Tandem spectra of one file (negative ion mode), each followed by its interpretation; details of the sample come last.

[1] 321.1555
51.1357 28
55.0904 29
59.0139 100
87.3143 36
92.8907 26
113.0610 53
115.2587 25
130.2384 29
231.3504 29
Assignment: The ion is C14H25O8-. Much of the strong signal is not assigned to this ion. RT = 5.2 min Collision energy 30.

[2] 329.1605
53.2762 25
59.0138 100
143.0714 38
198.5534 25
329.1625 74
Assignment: Best ion formula, uncertain: C16H25O7-. This scan alone may not settle the call. The spectrum may be mixed. RT = 5.2 min Collision energy 30.

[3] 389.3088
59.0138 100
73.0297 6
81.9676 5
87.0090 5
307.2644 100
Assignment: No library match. Ranked ion formulas (unconfirmed): C22H45O3S- 0.61. If right, neutral C22H46O3S, [M-H]-. The spectrum may be mixed. RT = 5.2 min Collision energy 30.

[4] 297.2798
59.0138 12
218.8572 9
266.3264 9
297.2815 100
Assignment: Best ion formula, uncertain: C19H37O2-. The spectrum may be mixed. RT = 5.2 min Collision energy 30.

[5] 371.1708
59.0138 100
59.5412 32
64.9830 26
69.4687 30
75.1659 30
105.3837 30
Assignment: The ion is C18H27O8-. This scan alone may not settle the call. Much of the strong signal is not assigned to this ion. The spectrum may be mixed. RT = 5.2 min Collision energy 30.

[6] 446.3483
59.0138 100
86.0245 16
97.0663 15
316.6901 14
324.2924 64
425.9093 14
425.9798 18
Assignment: Peaks explained: 97.0663 C6H9O-, 86.0245 C3H4NO2-, 59.0138 C2H3O2-. Best ion formula, uncertain: C24H48NO6-. RT = 5.2 min Collision energy 30.
Possible structures for C24H49NO6 [M-H]- (probability): 2,3,4,5,6-pentahydroxy-N-octadecylhexanamide, CCCCCCCCCCCCCCCCCCNC(=O)C(O)C(O)C(O)C(O)CO: 0.10; not listed: 0.90

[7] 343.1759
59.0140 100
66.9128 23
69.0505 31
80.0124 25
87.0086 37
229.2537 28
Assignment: Fragments: 87.0086 C3H3O3-, 59.0140 C2H3O2-. Best ion formula, uncertain: C17H27O7-. The spectrum may be mixed. RT = 5.2 min Collision energy 30.

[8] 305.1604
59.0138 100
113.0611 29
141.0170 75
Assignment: Best ion formula, uncertain: C14H25O7-. This scan alone may not settle the call. The spectrum may be mixed. RT = 5.2 min Collision energy 30.

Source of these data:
Source: Caenorhabditis elegans
Instrument: Thermo Orbitrap ID-X Tribrid
Study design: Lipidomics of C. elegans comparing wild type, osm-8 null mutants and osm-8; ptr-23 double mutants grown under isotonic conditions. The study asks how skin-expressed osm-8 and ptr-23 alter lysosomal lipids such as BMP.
Genotype: wild type
Material: whole worms (day 1 adults)
Time: day 1 adult
Method: negative mode lipidomics, C18
Medium: NGM plates with OP50, 51 mM NaCl
Project: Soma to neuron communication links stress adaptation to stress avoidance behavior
